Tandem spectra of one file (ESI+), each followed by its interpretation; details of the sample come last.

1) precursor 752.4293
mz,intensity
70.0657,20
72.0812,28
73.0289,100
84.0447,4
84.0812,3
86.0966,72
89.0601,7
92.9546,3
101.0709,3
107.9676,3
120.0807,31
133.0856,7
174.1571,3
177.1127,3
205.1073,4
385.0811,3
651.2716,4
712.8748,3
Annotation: Low-mass fragments fit 120.0807 C8H10N+, 89.0601 C4H9O2+, 86.0966 C5H12N+, 73.0289 C3H5O2+, 72.0812 C4H10N+, 70.0657 C4H8N+. Commonly read as 120.0807 (phenylalanine immonium), 86.0966 (leucine or isoleucine immonium), 70.0657 (proline immonium), though other structures fit. RT 11.3 min.

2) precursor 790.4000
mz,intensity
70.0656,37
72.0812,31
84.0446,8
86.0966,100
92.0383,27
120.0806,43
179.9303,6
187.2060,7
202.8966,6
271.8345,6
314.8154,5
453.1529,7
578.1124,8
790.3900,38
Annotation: Low-mass fragments fit 120.0806 C8H10N+, 86.0966 C5H12N+, 84.0446 C4H6NO+, 72.0812 C4H10N+, 70.0656 C4H8N+. Commonly read as 120.0806 (phenylalanine immonium), 86.0966 (leucine or isoleucine immonium), 70.0656 (proline immonium), though other structures fit. RT 11.6 min.

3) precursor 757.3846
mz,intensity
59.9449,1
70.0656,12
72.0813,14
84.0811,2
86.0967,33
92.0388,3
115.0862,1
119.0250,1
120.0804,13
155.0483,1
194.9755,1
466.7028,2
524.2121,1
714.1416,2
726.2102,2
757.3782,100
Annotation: Low-mass fragments fit 120.0804 C8H10N+, 86.0967 C5H12N+, 84.0811 C5H10N+, 72.0813 C4H10N+, 70.0656 C4H8N+. Commonly read as 120.0804 (phenylalanine immonium), 86.0967 (leucine or isoleucine immonium), 70.0656 (proline immonium), though other structures fit. RT 11.3 min.

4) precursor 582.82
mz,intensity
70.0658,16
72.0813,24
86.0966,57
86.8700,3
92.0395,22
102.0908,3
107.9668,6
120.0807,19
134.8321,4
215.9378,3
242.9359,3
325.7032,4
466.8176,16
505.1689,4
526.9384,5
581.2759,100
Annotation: Low-mass fragments fit 120.0807 C8H10N+, 86.0966 C5H12N+, 72.0813 C4H10N+, 70.0658 C4H8N+. Commonly read as 120.0807 (phenylalanine immonium), 86.0966 (leucine or isoleucine immonium), 70.0658 (proline immonium), though other structures fit. RT 11.5 min.

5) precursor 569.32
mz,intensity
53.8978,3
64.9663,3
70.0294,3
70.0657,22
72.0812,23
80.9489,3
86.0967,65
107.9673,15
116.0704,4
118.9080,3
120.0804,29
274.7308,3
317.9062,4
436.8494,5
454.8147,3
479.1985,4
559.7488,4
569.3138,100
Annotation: Low-mass fragments fit 120.0804 C8H10N+, 116.0704 C5H10NO2+, 86.0967 C5H12N+, 72.0812 C4H10N+, 70.0657 C4H8N+, 70.0294 C3H4NO+. Commonly read as 120.0804 (phenylalanine immonium), 86.0967 (leucine or isoleucine immonium), 70.0657 (proline immonium), though other structures fit. RT 11.3 min.

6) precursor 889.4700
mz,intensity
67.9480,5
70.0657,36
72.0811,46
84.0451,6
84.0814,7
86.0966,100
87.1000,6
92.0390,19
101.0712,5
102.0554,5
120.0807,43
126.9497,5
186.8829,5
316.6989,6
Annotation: Low-mass fragments fit 120.0807 C8H10N+, 86.0966 C5H12N+, 84.0814 C5H10N+, 84.0451 C4H6NO+, 72.0811 C4H10N+, 70.0657 C4H8N+. Commonly read as 120.0807 (phenylalanine immonium), 86.0966 (leucine or isoleucine immonium), 70.0657 (proline immonium), though other structures fit. RT 11.4 min.

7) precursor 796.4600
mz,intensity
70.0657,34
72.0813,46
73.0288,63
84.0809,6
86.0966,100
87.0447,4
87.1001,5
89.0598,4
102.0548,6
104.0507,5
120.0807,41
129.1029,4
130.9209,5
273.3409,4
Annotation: Low-mass fragments fit 120.0807 C8H10N+, 102.0548 C4H8NO2+, 86.0966 C5H12N+, 84.0809 C5H10N+, 73.0288 C3H5O2+, 72.0813 C4H10N+, 70.0657 C4H8N+. Commonly read as 120.0807 (phenylalanine immonium), 86.0966 (leucine or isoleucine immonium), 70.0657 (proline immonium), though other structures fit. RT 11.3 min.

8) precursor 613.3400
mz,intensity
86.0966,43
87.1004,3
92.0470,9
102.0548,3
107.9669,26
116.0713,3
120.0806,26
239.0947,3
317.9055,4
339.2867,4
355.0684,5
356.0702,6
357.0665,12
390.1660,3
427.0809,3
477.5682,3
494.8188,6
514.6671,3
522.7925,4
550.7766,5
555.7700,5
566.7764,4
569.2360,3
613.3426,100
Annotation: Low-mass fragments fit 120.0806 C8H10N+, 116.0713 C5H10NO2+, 102.0548 C4H8NO2+, 86.0966 C5H12N+. Commonly read as 120.0806 (phenylalanine immonium), 86.0966 (leucine or isoleucine immonium), though other structures fit. RT 11.4 min.

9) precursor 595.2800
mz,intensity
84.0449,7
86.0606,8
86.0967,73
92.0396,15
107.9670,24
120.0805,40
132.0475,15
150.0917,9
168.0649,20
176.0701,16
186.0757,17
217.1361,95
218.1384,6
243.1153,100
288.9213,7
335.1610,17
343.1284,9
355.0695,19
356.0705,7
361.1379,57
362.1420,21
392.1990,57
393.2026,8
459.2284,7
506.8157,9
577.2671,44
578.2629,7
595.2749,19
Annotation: Low-mass fragments fit 150.0917 C9H12NO+, 120.0805 C8H10N+, 86.0967 C5H12N+, 86.0606 C4H8NO+, 84.0449 C4H6NO+. Commonly read as 120.0805 (phenylalanine immonium), 86.0967 (leucine or isoleucine immonium), though other structures fit. RT 11.4 min.

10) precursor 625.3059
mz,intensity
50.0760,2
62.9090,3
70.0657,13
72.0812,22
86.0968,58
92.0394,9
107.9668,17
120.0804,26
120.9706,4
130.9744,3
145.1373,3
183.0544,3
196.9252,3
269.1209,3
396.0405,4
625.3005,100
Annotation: Low-mass fragments fit 120.0804 C8H10N+, 86.0968 C5H12N+, 72.0812 C4H10N+, 70.0657 C4H8N+. Commonly read as 120.0804 (phenylalanine immonium), 86.0968 (leucine or isoleucine immonium), 70.0657 (proline immonium), though other structures fit. RT 11.5 min.

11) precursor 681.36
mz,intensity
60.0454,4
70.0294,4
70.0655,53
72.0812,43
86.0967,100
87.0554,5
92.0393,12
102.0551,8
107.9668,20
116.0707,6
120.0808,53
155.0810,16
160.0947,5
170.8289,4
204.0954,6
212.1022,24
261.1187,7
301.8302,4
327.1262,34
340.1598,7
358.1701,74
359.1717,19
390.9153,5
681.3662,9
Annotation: Low-mass fragments fit 120.0808 C8H10N+, 116.0707 C5H10NO2+, 102.0551 C4H8NO2+, 87.0554 C3H7N2O+, 86.0967 C5H12N+, 72.0812 C4H10N+, 70.0655 C4H8N+. Commonly read as 120.0808 (phenylalanine immonium), 86.0967 (leucine or isoleucine immonium), 70.0655 (proline immonium), though other structures fit. RT 11.3 min.

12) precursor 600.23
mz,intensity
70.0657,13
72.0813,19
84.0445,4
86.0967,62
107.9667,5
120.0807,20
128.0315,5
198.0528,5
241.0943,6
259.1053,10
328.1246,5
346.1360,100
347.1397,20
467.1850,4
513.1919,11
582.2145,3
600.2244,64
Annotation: Low-mass fragments fit 120.0807 C8H10N+, 86.0967 C5H12N+, 72.0813 C4H10N+, 70.0657 C4H8N+. Commonly read as 120.0807 (phenylalanine immonium), 86.0967 (leucine or isoleucine immonium), though other structures fit. RT 11.3 min.

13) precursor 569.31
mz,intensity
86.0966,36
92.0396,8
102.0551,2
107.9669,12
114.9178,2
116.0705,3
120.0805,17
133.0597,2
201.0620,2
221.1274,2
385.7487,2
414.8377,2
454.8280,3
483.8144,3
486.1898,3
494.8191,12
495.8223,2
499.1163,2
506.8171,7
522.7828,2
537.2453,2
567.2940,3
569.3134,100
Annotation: Low-mass fragments fit 120.0805 C8H10N+, 116.0705 C5H10NO2+, 102.0551 C4H8NO2+, 86.0966 C5H12N+. Commonly read as 120.0805 (phenylalanine immonium), 86.0966 (leucine or isoleucine immonium), though other structures fit. RT 11.4 min.

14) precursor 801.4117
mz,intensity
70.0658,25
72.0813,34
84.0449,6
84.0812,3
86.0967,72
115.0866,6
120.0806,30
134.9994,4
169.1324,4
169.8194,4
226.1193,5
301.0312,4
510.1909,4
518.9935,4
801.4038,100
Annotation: Low-mass fragments fit 120.0806 C8H10N+, 115.0866 C5H11N2O+, 86.0967 C5H12N+, 84.0449 C4H6NO+, 72.0813 C4H10N+, 70.0658 C4H8N+. Commonly read as 120.0806 (phenylalanine immonium), 86.0967 (leucine or isoleucine immonium), 70.0658 (proline immonium), though other structures fit. RT 11.3 min.

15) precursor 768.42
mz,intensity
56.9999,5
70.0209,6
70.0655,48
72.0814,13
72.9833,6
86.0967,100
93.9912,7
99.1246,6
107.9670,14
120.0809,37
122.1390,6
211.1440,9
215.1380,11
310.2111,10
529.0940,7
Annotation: Low-mass fragments fit 120.0809 C8H10N+, 86.0967 C5H12N+, 72.0814 C4H10N+, 70.0655 C4H8N+. Commonly read as 120.0809 (phenylalanine immonium), 86.0967 (leucine or isoleucine immonium), 70.0655 (proline immonium), though other structures fit. RT 11.6 min.

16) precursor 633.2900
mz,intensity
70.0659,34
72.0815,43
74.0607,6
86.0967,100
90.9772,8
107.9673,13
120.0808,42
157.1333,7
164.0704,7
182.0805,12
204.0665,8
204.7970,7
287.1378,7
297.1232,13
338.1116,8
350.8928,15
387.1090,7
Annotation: Low-mass fragments fit 120.0808 C8H10N+, 86.0967 C5H12N+, 74.0607 C3H8NO+, 72.0815 C4H10N+, 70.0659 C4H8N+. Commonly read as 120.0808 (phenylalanine immonium), 86.0967 (leucine or isoleucine immonium), 70.0659 (proline immonium), though other structures fit. RT 11.7 min.

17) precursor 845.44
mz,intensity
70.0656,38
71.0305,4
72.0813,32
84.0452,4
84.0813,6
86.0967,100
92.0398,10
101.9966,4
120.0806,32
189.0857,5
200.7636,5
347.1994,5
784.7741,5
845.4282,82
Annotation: Low-mass fragments fit 120.0806 C8H10N+, 86.0967 C5H12N+, 84.0813 C5H10N+, 72.0813 C4H10N+, 70.0656 C4H8N+. Commonly read as 120.0806 (phenylalanine immonium), 86.0967 (leucine or isoleucine immonium), 70.0656 (proline immonium), though other structures fit. RT 11.3 min.

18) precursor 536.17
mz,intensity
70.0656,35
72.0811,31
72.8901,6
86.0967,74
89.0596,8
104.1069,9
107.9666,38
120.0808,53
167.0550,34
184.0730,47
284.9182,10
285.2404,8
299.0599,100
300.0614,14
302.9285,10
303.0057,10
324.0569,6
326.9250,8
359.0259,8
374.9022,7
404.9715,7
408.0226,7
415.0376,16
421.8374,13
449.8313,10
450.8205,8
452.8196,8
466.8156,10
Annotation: Low-mass fragments fit 120.0808 C8H10N+, 104.1069 C5H14NO+, 89.0596 C4H9O2+, 86.0967 C5H12N+, 72.0811 C4H10N+, 70.0656 C4H8N+. Commonly read as 120.0808 (phenylalanine immonium), 70.0656 (proline immonium), though other structures fit. RT 11.7 min.

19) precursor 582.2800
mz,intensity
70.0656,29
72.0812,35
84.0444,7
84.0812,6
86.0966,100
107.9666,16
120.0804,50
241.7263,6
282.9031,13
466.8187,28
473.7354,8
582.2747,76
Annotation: Low-mass fragments fit 120.0804 C8H10N+, 86.0966 C5H12N+, 84.0812 C5H10N+, 84.0444 C4H6NO+, 72.0812 C4H10N+, 70.0656 C4H8N+. Commonly read as 120.0804 (phenylalanine immonium), 86.0966 (leucine or isoleucine immonium), 70.0656 (proline immonium), though other structures fit. RT 11.5 min.

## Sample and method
Organism or sample type: Nostoc punctiforme
MS platform: Q Exactive
Study design: Nostoc punctiforme wild type and a pks2 knockout mutant were grown on nitrogen-replete (BG11) and nitrogen-free (BG110) agar. Colonies and surrounding agar were extracted to compare metabolite profiles between mutant and wild type.
Preparation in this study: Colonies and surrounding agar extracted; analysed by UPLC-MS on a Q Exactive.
Extract: agar surrounding colonies
Genotype: wild type
Strain: ATCC 29133 (PCC 73102)
Title: Nostoc punctiforme ATCC 29133
MassIVE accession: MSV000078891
